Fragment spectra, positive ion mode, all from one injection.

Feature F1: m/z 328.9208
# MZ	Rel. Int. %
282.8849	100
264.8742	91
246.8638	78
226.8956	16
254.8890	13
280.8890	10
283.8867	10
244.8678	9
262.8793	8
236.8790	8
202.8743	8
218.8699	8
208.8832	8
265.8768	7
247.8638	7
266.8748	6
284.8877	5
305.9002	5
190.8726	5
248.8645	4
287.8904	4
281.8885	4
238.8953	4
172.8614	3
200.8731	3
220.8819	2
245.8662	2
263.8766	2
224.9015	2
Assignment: Likely inorganic or metal-containing ion. tR 1200 s.

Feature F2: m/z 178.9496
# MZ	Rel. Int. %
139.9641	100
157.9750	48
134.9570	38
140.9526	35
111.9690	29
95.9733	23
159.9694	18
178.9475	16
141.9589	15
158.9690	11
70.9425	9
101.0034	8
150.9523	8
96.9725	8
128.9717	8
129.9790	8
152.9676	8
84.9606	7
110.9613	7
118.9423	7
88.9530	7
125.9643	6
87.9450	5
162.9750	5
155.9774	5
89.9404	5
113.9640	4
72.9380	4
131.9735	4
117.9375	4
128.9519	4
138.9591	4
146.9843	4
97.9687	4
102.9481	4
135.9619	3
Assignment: Likely inorganic or metal-containing ion. tR 1201 s.

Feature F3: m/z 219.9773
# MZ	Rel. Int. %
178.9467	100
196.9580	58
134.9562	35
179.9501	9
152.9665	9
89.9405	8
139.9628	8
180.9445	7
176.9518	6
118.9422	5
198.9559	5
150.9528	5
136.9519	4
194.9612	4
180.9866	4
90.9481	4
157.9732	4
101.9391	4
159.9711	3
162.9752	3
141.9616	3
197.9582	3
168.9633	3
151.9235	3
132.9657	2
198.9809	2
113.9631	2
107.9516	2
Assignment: Likely inorganic or metal-containing ion. tR 1201 s.

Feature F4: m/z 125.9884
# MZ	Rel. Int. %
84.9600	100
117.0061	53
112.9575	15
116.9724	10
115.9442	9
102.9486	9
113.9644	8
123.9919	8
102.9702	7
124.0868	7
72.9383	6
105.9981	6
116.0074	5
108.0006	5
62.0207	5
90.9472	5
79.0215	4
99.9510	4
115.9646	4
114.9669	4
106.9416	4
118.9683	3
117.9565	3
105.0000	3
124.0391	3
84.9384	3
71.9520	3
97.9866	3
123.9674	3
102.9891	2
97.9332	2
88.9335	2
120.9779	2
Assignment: Likely inorganic or metal-containing ion. A better scan would help confirm this. tR 1198 s.

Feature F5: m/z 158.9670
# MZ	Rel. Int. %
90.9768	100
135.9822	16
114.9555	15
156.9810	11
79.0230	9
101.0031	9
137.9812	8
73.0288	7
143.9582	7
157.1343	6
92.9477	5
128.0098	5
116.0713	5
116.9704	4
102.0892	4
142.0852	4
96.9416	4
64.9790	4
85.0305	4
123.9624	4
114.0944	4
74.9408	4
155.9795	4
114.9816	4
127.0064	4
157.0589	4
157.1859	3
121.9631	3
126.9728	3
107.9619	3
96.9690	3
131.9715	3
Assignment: Likely inorganic or metal-containing ion. A better scan would help confirm this. tR 1191 s.

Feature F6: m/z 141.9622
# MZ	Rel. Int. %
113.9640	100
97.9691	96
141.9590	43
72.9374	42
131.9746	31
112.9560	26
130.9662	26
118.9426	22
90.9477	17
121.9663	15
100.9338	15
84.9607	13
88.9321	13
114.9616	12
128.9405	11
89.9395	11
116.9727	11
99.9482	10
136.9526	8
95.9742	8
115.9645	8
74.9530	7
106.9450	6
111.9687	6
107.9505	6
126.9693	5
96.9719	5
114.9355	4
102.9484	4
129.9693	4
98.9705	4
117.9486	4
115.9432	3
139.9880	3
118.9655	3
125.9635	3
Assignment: Likely inorganic or metal-containing ion. tR 1195 s.

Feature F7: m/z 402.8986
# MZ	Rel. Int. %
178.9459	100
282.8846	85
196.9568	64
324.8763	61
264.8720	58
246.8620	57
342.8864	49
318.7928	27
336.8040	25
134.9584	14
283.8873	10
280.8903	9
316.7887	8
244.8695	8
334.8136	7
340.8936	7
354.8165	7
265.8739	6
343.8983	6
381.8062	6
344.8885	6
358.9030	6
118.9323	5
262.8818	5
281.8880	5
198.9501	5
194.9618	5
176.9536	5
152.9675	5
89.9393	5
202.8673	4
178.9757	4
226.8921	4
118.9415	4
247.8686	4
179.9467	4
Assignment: Likely inorganic or metal-containing ion. tR 1202 s.

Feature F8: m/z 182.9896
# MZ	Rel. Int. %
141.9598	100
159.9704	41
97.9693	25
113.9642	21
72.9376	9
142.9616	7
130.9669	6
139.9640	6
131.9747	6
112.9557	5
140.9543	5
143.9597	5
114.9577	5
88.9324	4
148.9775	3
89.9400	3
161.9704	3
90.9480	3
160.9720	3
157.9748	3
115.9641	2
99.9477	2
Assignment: Likely inorganic or metal-containing ion. tR 1197 s.

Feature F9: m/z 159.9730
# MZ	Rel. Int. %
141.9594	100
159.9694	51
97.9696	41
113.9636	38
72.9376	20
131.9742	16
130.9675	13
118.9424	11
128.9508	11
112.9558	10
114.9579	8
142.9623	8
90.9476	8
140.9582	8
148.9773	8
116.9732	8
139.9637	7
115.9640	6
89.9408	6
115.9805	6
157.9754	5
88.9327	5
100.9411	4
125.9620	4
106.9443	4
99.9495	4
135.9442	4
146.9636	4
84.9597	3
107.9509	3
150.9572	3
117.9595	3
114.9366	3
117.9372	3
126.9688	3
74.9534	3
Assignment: Likely inorganic or metal-containing ion. tR 1196 s.

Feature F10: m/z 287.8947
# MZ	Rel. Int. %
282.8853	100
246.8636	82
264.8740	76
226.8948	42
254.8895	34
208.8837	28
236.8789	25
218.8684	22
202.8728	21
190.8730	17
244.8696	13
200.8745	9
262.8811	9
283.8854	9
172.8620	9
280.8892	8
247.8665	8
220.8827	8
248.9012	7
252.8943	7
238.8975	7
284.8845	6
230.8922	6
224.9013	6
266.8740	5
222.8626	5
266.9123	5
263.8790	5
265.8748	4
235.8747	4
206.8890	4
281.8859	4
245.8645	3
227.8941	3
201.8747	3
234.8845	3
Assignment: Likely inorganic or metal-containing ion. tR 1197 s.

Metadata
Acquired on: Maxis II HD Bruker q-TOF
Preparation in this study: Natural product library plate 15 injected at 5 or 10 uL; Bruker Maxis II HD q-TOF, data-dependent MS/MS with varied filtering windows.
Material: NIH natural products library plate 15
Method: filtering window 5 Da
Title: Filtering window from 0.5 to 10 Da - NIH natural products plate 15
